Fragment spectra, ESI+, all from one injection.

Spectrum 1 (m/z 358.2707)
86.097 <100> C5H12N+; 199.181 <44> C11H23N2O+; 227.176 <19> C12H23N2O2+; 168.102 <11> C9H14NO2+; 245.186 <7> C12H25N2O3+; 84.081 <6> C5H10N+; 70.065 <5> C4H8N+; 72.081 <5> C4H10N+; 126.091 <5> C7H12NO+; 200.184 <4>; 84.045 <4>; 95.086 <4>; 87.100 <4>; 116.071 <4>; 109.065 <3>; 69.070 <3>; 228.178 <3>; 95.049 <3>; 107.049 <3>; 97.065 <3>; 81.070 <3>; 305.177 <2>
C18H36N3O4+; most likely C18H35N3O4 as [M+H]+. No structure assigned. Observed at 2.8 min.
Possible structures for C18H35N3O4 [M+H]+ (probability): Leu-leu-leu, CC(C)CC(N)C(=O)NC(CC(C)C)C(=O)NC(CC(C)C)C(=O)O: 0.15 | Ile-Ile-Ile, CCC(C)C(N)C(=O)NC(C(=O)NC(C(=O)O)C(C)CC)C(C)CC: 0.04 | something else: 0.81

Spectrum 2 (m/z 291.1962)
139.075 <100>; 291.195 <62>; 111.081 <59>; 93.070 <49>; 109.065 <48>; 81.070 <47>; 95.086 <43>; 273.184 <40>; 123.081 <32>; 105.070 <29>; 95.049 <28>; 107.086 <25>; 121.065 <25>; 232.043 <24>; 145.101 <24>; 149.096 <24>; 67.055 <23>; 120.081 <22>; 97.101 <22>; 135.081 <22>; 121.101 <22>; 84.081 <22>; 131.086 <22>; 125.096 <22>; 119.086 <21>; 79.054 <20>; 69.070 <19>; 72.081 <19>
Low-mass fragments fit 145.101 C11H13+, 135.081 C9H11O+, 131.086 C10H11+, 125.096 C8H13O+, 121.101 C9H13+, 119.086 C9H11+, 107.086 C8H11+, 105.070 C8H9+, 97.101 C7H13+, 95.086 C7H11+, 93.070 C7H9+, 84.081 C5H10N+, 81.070 C6H9+, 79.054 C6H7+, 72.081 C4H10N+, 69.070 C5H9+, 67.055 C5H7+. Observed at 2.8 min.

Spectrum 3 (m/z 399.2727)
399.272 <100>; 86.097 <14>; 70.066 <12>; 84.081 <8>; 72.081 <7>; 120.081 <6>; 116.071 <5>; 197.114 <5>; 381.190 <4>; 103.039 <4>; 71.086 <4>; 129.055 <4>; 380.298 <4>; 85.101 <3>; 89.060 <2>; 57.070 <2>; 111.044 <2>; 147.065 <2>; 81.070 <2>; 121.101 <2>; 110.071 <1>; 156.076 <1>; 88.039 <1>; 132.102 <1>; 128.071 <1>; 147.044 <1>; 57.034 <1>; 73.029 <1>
Low-mass fragments fit 121.101 C9H13+, 120.081 C8H10N+, 116.071 C5H10NO2+, 110.071 C5H8N3+, 103.039 C4H7O3+, 89.060 C4H9O2+, 88.039 C3H6NO2+, 86.097 C5H12N+, 85.101 C6H13+, 84.081 C5H10N+, 81.070 C6H9+, 73.029 C3H5O2+, 72.081 C4H10N+, 71.086 C5H11+, 70.066 C4H8N+, 57.070 C4H9+, 57.034 C3H5O+. Observed at 2.8 min.

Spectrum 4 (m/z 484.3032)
484.302 <100> precursor; 110.071 <69> C5H8N3+; 156.077 <50> C6H10N3O2+; 86.097 <20> C5H12N+; 140.068 <18>; 312.191 <14> C15H26N3O4+; 70.066 <13> C4H8N+; 84.081 <12> C5H10N+; 72.081 <10> C4H10N+; 206.118 <8> C12H16NO2+; 438.297 <7> C23H40N3O5+ (loss of CH2O2); 112.087 <6> C5H10N3+; 116.071 <6> C5H10NO2+; 120.081 <6> C8H10N+; 95.061 <5> C5H7N2+; 318.218 <5> C18H28N3O2+; 384.214 <5> C18H30N3O6+; 69.070 <4> C5H9+; 175.119 <4>; 84.045 <4> C4H6NO+; 266.186 <4> C14H24N3O2+; 67.055 <4> C5H7+; 129.102 <4> C6H13N2O+; 83.061 <2>; 74.060 <2>; 109.101 <2>; 293.211 <2>; 336.228 <2>
Tentative composition C24H42N3O7+. A better scan would help confirm this. Observed at 2.8 min.

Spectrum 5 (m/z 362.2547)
291.195 <100> C18H27O3+ (loss of H9NO3); 309.206 <75> C18H29O4+ (loss of 2 H2O + NH3); 273.185 <55> C18H25O2+ (loss of H11NO4); 137.096 <49> C9H13O+; 81.070 <46> C6H9+; 173.118 <41> C9H17O3+; 107.086 <34> C8H11+; 87.044 <31> C4H7O2+; 121.101 <31> C9H13+; 109.101 <30> C8H13+; 211.133 <29>; 147.117 <28> C11H15+; 95.086 <27> C7H11+; 95.049 <25> C6H7O+; 125.096 <24> C8H13O+; 69.070 <23> C5H9+; 123.081 <23> C8H11O+; 93.070 <23> C7H9+; 189.113 <22> C9H17O4+; 67.055 <22> C5H7+; 109.065 <22> C7H9O+; 119.086 <21> C9H11+; 79.055 <20> C6H7+; 165.127 <19> C11H17O+; 99.081 <19> C6H11O+; 155.107 <19> C9H15O2+; 292.198 <18>; 97.065 <17> C6H9O+
Tentatively delta14-9-PhytoF, CCC(O)C=CC(O)C1CC(O)C(CCCCCCCC(=O)O)O1 or a related isomer (C18H32O6, [M+NH4]+). Observed at 2.9 min.
Possible structures for C18H32O6 [M+NH4]+ (probability): delta14-10-PhytoF, CCC(O)C=CC1OC(C(O)CCCCCCCC(=O)O)CC1O: 0.13 | delta14-9-PhytoF, CCC(O)C=CC(O)C1CC(O)C(CCCCCCCC(=O)O)O1: 0.09 | delta10-13-PhytoF, CCC1OC(C(O)C=CC(O)CCCCCCCC(=O)O)CC1O: 0.04 | FA 18:2+4O, CCC(O)C1CC(O)C(C=CC(O)CCCCCCCC(=O)O)O1: 0.04 | something else: 0.70

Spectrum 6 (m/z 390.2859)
149.024 <100> C8H5O3+; 71.086 <16> C5H11+; 167.034 <12> C8H7O4+; 57.070 <11> C4H9+; 70.066 <4>; 86.097 <4>; 121.101 <3>; 273.185 <3>; 109.101 <3>; 81.070 <3>; 84.081 <2>
Tentative composition C20H40NO6+. A better scan would help confirm this. Observed at 2.9 min.

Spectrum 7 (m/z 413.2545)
413.253 <100> precursor; 177.055 <30> C10H9O3+; 70.066 <16> C4H8N+; 395.243 <14> C23H31N4O2+ (loss of H2O); 147.044 <14> C9H7O2+; 86.097 <10> C5H12N+; 72.081 <8> C4H10N+; 395.292 <8>; 267.171 <8> C14H23N2O3+; 84.081 <7> C5H10N+; 237.160 <7> C13H21N2O2+; 103.039 <7> C4H7O3+; 145.029 <6> C9H5O2+; 116.071 <5> C5H10NO2+; 140.069 <5> C5H8N4O+•; 124.076 <4> C7H10NO+; 291.099 <4>; 87.092 <4> C4H11N2+; 396.246 <3>; 81.070 <2> C6H9+; 178.058 <2>; 394.228 <2>; 84.045 <2> C4H6NO+; 377.280 <2>; 148.048 <2>; 250.145 <2> C14H20NO3+; 289.083 <2>; 69.070 <2> C5H9+
Tentative composition C23H33N4O3+. Another ion of the same compound would help confirm this. Observed at 3.0 min.

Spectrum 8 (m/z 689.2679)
86.097 <100> C5H12N+; 70.066 <47> C4H8N+; 72.081 <44> C4H10N+; 120.081 <29> C8H10N+; 129.102 <28> C6H13N2O+; 84.081 <27> C5H10N+; 84.045 <23> C4H6NO+; 689.267 <22> precursor; 147.077 <16> C5H11N2O3+; 102.055 <7> C4H8NO2+; 177.054 <7> C10H9O3+; 104.053 <6>; 647.041 <5>; 130.050 <5> C5H8NO3+; 56.050 <5> C3H6N+; 215.140 <5> C10H19N2O3+; 104.107 <4> C5H14NO+; 110.072 <4>; 515.137 <4>; 642.811 <4>; 64.963 <4>; 87.056 <4>; 83.010 <3>; 66.957 <3>
Tentative composition C35H42N2NaO11+. Another ion of the same compound would help confirm this. Observed at 3.0 min.

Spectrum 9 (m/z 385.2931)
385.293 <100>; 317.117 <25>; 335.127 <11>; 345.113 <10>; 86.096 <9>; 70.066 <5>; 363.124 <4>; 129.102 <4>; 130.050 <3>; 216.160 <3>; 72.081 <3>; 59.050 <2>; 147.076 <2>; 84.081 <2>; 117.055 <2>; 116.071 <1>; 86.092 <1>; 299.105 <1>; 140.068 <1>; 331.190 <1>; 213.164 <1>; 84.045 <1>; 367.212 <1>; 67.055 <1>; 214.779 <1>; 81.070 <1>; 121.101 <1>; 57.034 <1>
Low-mass fragments fit 147.076 C5H11N2O3+, 130.050 C5H8NO3+, 117.055 C5H9O3+, 116.071 C5H10NO2+, 86.096 C5H12N+, 84.081 C5H10N+, 72.081 C4H10N+, 70.066 C4H8N+, 59.050 C3H7O+. Observed at 3.1 min.

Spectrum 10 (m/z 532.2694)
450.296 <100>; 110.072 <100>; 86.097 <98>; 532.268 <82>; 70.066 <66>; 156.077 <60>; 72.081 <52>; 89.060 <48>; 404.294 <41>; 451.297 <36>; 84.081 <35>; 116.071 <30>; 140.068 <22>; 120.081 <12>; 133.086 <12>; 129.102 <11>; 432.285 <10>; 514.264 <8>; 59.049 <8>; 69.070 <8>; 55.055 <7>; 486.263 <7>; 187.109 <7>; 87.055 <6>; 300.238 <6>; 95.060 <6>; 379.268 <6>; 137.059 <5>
Low-mass fragments fit 120.081 C8H10N+, 116.071 C5H10NO2+, 95.060 C5H7N2+, 89.060 C4H9O2+, 87.055 C3H7N2O+, 86.097 C5H12N+, 84.081 C5H10N+, 72.081 C4H10N+, 70.066 C4H8N+, 69.070 C5H9+, 59.049 C3H7O+, 55.055 C4H7+. Formula candidates: C24H42N3O8S+ (score 0.49, explains 88%). Observed at 3.1 min.

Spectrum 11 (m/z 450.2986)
110.071 <100> C5H8N3+; 450.297 <90> precursor; 156.077 <65> C6H10N3O2+; 140.068 <13>; 95.060 <8> C5H7N2+; 84.081 <5> C5H10N+; 111.075 <4>; 86.097 <4>; 83.061 <4>; 95.086 <3>; 157.082 <3>; 112.087 <3>; 81.070 <3>; 70.066 <2>; 72.081 <2>; 121.101 <2>; 71.049 <2>
Tentative composition C24H40N3O5+. Class: Carboxylic acids and derivatives. A better scan would help confirm this. Observed at 3.2 min.

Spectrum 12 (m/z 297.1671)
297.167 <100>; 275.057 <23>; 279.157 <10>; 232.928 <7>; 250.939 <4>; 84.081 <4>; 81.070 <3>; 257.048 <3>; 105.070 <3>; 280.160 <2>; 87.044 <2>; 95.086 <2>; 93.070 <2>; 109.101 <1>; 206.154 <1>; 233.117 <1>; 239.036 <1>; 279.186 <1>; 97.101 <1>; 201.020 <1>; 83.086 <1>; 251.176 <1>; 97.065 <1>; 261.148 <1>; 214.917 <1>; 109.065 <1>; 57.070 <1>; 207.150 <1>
Precursor loses H2O to 279.157. Low-mass fragments fit 109.101 C8H13+, 105.070 C8H9+, 95.086 C7H11+, 93.070 C7H9+, 87.044 C4H7O2+, 84.081 C5H10N+, 81.070 C6H9+. Observed at 3.2 min.

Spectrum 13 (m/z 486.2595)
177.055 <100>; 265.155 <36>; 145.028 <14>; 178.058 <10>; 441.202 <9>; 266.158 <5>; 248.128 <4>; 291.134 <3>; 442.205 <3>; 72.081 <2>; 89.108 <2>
Formula candidates: C26H36N3O6+ (score 0.23, explains 87%). Observed at 3.2 min.

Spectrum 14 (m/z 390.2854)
104.071 <100> C4H10NO2+; 149.024 <66> C8H5O3+; 86.060 <22> C4H8NO+; 71.086 <10> C5H11+; 204.159 <9> C10H22NO3+; 167.034 <8> C8H7O4+; 57.070 <7> C4H9+; 276.180 <6> C13H26NO5+; 291.195 <5> C18H27O3+ (loss of C2H13NO3); 105.075 <4>; 58.066 <3>; 74.060 <2>; 173.117 <2>
Tentative composition C20H40NO6+. Another ion of the same compound would help confirm this. Observed at 3.3 min.

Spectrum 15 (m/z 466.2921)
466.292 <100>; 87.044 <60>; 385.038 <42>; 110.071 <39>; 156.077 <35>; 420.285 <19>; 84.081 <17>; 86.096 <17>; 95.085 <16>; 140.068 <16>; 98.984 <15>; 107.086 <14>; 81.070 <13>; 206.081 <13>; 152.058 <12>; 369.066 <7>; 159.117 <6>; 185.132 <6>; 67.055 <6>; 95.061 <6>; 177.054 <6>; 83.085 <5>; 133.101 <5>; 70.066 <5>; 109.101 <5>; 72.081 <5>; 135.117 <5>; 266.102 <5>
Low-mass fragments fit 159.117 C12H15+, 135.117 C10H15+, 133.101 C10H13+, 110.071 C5H8N3+, 109.101 C8H13+, 107.086 C8H11+, 95.085 C7H11+, 95.061 C5H7N2+, 87.044 C4H7O2+, 86.096 C5H12N+, 84.081 C5H10N+, 83.085 C6H11+, 81.070 C6H9+, 72.081 C4H10N+, 70.066 C4H8N+, 67.055 C5H7+. Observed at 3.3 min.

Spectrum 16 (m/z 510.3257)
277.216 <100> C18H29O2+; 173.118 <78> C9H17O3+; 109.028 <54> C6H5O2+; 81.070 <49> C6H9+; 510.322 <40> precursor; 81.034 <37> C5H5O+; 125.096 <35> C8H13O+; 71.086 <35> C5H11+; 110.071 <32>; 95.086 <32> C7H11+; 189.112 <31> C9H17O4+; 109.101 <30> C8H13+; 155.107 <29> C9H15O2+; 295.227 <29>; 151.112 <28> C10H15O+; 99.081 <28> C6H11O+; 86.097 <26>; 67.055 <25> C5H7+; 93.070 <25> C7H9+; 83.086 <24> C6H11+; 97.101 <24> C7H13+; 107.086 <22> C8H11+; 163.112 <21> C11H15O+; 195.138 <21> C12H19O2+; 339.181 <20>; 85.029 <20> C4H5O2+; 70.066 <20>; 127.039 <19> C6H7O3+
Tentative composition C24H48NO10+. A better scan would help confirm this. Observed at 3.4 min.

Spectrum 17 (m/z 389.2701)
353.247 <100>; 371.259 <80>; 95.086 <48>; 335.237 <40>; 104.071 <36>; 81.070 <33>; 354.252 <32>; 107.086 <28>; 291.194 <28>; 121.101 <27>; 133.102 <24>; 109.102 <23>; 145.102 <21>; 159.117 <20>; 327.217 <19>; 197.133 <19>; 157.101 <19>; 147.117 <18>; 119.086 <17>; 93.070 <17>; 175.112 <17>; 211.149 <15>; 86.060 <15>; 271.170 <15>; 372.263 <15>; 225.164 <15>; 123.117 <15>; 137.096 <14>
Precursor loses H2O to 371.259, 3 H2O to 335.237. Low-mass fragments fit 159.117 C12H15+, 157.101 C12H13+, 147.117 C11H15+, 145.102 C11H13+, 133.102 C10H13+, 123.117 C9H15+, 121.101 C9H13+, 119.086 C9H11+, 109.102 C8H13+, 107.086 C8H11+, 104.071 C4H10NO2+, 95.086 C7H11+, 93.070 C7H9+, 86.060 C4H8NO+, 81.070 C6H9+. Observed at 3.4 min.

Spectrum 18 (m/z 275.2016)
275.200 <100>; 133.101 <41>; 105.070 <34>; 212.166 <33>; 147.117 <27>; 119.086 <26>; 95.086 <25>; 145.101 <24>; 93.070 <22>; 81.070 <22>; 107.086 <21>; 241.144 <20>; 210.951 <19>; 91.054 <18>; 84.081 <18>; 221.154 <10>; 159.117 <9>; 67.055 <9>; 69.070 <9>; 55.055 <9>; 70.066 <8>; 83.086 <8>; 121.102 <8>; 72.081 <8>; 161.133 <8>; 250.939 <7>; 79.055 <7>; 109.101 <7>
Low-mass fragments fit 161.133 C12H17+, 159.117 C12H15+, 147.117 C11H15+, 145.101 C11H13+, 133.101 C10H13+, 121.102 C9H13+, 119.086 C9H11+, 109.101 C8H13+, 107.086 C8H11+, 105.070 C8H9+, 95.086 C7H11+, 93.070 C7H9+, 91.054 C7H7+, 84.081 C5H10N+, 83.086 C6H11+, 81.070 C6H9+, 79.055 C6H7+, 72.081 C4H10N+, 70.066 C4H8N+, 69.070 C5H9+, 67.055 C5H7+, 55.055 C4H7+. Observed at 3.4 min.

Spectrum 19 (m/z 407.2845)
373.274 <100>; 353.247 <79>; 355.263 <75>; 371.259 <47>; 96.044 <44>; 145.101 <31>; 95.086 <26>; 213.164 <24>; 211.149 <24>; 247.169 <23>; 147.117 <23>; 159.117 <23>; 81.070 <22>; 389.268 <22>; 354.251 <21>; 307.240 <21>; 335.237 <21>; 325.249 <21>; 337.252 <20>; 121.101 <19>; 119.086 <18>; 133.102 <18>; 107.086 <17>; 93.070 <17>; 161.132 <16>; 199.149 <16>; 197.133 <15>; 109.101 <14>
Low-mass fragments fit 161.132 C12H17+, 159.117 C12H15+, 147.117 C11H15+, 145.101 C11H13+, 133.102 C10H13+, 121.101 C9H13+, 119.086 C9H11+, 109.101 C8H13+, 107.086 C8H11+, 95.086 C7H11+, 93.070 C7H9+, 81.070 C6H9+. Observed at 3.4 min.

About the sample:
Organism or sample type: Mus musculus
Mass spectrometer: Q Exactive
Run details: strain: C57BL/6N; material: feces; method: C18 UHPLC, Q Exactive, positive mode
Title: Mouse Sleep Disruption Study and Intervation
